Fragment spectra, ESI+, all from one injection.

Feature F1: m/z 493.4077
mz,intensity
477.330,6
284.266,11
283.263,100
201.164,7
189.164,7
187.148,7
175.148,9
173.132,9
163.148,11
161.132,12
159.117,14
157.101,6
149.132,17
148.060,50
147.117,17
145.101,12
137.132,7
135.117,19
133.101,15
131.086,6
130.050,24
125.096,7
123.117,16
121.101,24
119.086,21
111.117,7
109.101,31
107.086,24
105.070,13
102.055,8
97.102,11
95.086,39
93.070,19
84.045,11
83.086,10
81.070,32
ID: Small ions: 149.132 C11H17+, 130.050 C5H8NO3+, 119.086 C9H11+, 109.101 C8H13+, 107.086 C8H11+, 95.086 C7H11+, 93.070 C7H9+, 81.070 C6H9+. tR 5.8 min.

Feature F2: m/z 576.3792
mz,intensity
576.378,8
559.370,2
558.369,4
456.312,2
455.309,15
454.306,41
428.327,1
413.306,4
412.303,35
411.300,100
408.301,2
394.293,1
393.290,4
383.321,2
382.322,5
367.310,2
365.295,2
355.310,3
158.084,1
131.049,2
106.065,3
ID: Ranked ion formulas (unconfirmed): C35H50N3O4+ (95% of fragment height). tR 5.8 min.

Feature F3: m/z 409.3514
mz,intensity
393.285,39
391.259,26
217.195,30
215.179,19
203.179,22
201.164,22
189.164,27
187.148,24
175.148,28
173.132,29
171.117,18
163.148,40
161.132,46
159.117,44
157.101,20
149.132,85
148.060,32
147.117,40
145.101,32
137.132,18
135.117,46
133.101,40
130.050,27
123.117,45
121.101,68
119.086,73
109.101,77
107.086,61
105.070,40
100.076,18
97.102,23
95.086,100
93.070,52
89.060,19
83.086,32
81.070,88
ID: Tentative composition C22H49O6+. Another ion of the same compound would help confirm this. tR 5.8 min.

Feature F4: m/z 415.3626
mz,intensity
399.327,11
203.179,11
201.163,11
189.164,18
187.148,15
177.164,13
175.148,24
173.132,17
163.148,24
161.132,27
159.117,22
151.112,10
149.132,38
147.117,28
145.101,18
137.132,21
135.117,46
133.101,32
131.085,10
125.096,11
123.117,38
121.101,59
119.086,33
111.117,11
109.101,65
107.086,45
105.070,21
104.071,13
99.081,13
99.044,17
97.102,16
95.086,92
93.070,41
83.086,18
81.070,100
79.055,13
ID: Small ions: 149.132 C11H17+, 123.117 C9H15+, 119.086 C9H11+, 109.101 C8H13+, 107.086 C8H11+, 95.086 C7H11+, 93.070 C7H9+, 81.070 C6H9+. tR 5.8 min.

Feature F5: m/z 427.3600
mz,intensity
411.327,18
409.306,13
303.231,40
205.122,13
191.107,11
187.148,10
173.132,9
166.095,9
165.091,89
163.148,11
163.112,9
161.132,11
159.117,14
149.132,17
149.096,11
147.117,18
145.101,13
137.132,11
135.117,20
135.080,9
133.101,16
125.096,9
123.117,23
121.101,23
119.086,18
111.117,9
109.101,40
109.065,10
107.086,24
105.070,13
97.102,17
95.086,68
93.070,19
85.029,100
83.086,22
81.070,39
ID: Small ions: 123.117 C9H15+, 109.101 C8H13+, 107.086 C8H11+, 95.086 C7H11+, 93.070 C7H9+, 85.029 C4H5O2+, 83.086 C6H11+, 81.070 C6H9+. tR 5.7 min.

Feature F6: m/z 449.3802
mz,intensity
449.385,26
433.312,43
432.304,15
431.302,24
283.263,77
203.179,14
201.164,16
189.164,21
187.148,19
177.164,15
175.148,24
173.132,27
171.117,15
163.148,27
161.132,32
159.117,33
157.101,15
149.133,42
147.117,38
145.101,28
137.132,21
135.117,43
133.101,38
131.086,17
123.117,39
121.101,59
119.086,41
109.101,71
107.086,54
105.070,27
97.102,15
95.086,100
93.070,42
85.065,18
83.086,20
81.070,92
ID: Small ions: 149.133 C11H17+, 123.117 C9H15+, 119.086 C9H11+, 109.101 C8H13+, 107.086 C8H11+, 95.086 C7H11+, 93.070 C7H9+, 81.070 C6H9+. tR 5.8 min.

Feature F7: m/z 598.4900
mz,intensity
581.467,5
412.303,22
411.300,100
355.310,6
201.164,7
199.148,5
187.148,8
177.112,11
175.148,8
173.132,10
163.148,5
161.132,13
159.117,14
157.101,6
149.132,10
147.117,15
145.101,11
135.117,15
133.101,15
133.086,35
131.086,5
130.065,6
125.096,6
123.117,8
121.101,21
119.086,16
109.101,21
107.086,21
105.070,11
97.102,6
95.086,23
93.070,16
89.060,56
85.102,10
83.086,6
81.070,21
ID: Likely formula C31H64O9 ([M+NH4]+, ion C31H68NO9+). This scan alone may not settle the call. tR 5.8 min.
Ranked candidates for C31H64O9 [M+NH4]+: CCCCCCCCCCCCCCCOCCOCCOCCOCCOCCOCCOCCOCCO, p=0.28 | other, p=0.72

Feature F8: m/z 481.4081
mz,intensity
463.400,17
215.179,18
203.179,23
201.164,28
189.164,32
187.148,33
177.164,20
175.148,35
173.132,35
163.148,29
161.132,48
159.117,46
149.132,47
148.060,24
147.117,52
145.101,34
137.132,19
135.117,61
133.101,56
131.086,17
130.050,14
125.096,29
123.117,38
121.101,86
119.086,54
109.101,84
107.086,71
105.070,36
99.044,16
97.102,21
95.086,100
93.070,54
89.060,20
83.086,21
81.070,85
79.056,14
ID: Mass differences fit H2O to 463.400. Small ions: 161.132 C12H17+, 149.132 C11H17+, 119.086 C9H11+, 109.101 C8H13+, 107.086 C8H11+, 95.086 C7H11+, 93.070 C7H9+, 81.070 C6H9+. tR 5.8 min.

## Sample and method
Organism listed for the study: Homo sapiens
Mass spectrometer: Q Exactive
Preparation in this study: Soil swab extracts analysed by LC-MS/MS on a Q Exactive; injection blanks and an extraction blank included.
Run details: health: post rupture; treatment: corpse decomposition; time: 10 days since placement; material: soil beneath corpse left hip; setting: pine forest
Study: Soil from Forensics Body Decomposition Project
Tags: Corpse, Swab, Decomposition
